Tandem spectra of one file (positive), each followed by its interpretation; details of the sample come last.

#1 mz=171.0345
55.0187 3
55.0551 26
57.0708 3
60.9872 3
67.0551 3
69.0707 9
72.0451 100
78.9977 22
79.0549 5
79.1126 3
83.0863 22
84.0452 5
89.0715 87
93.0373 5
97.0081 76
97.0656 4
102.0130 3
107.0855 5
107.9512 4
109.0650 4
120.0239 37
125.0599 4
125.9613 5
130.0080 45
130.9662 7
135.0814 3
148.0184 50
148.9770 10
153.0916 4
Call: Small ions: 84.0452 C4H6NO+, 79.0549 C6H7+, 55.0551 C4H7+. Retention 4.5 min.

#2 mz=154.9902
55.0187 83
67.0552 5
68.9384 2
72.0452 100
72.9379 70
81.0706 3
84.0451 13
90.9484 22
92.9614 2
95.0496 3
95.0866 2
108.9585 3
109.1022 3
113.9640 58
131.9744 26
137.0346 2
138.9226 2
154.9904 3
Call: Small ions: 55.0187 C3H3O+. Retention 4.6 min.

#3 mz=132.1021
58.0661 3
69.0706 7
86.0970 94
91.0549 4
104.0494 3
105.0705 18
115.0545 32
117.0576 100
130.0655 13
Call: Likely formula C6H13NO2 ([M+H]+, ion C6H14NO2+). Retention 4.6 min.

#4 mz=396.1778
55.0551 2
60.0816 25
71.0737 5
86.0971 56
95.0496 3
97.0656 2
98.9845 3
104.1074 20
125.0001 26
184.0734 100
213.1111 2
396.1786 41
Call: Formula candidates: C16H31NO8P+ (96% of fragment height); C21H27NNaO5+ (100% of fragment height). If C16H31NO8P+: fragments: 184.0734 C5H15NO4P+, 125.0001 C2H6O4P+. Retention 4.6 min.

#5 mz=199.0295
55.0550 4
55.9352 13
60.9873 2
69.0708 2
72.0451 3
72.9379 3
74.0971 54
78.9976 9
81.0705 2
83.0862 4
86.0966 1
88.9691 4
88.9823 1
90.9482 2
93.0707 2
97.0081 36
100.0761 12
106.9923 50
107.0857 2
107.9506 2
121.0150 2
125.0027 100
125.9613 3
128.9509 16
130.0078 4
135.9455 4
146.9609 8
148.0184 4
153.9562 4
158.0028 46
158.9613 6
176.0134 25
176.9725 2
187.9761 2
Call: Unknown. Retention 4.7 min.

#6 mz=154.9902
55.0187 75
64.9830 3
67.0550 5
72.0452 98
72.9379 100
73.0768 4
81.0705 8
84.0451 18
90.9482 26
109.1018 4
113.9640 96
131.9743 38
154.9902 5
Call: Reads as iron adduct ion (FeC4H7N2O+). A better scan would help confirm this. Estimated probability 0.93. Retention 4.7 min.

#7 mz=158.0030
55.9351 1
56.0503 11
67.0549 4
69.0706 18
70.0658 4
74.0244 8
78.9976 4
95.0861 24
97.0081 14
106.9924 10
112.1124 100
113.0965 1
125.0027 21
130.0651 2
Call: Unassigned. Retention 4.7 min.

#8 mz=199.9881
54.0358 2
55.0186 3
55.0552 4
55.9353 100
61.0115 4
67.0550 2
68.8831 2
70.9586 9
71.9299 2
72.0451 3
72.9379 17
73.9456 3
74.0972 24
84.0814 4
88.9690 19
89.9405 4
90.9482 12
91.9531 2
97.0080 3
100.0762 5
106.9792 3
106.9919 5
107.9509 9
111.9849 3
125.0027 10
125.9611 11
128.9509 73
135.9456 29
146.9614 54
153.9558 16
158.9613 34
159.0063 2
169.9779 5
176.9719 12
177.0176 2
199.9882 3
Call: Likely inorganic or metal-containing ion. Estimated probability 0.80. Retention 4.7 min.

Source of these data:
Sample origin: Mus musculus
Instrument: Q Exactive
Preparation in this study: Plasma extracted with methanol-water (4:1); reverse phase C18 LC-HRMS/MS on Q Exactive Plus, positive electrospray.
Treatment: prebiotic
Strain: C57Bl/6j
Health: healthy
Extract: methanol-water (4:1)
Method: C18 positive, Q Exactive Plus
Material: blood plasma
Data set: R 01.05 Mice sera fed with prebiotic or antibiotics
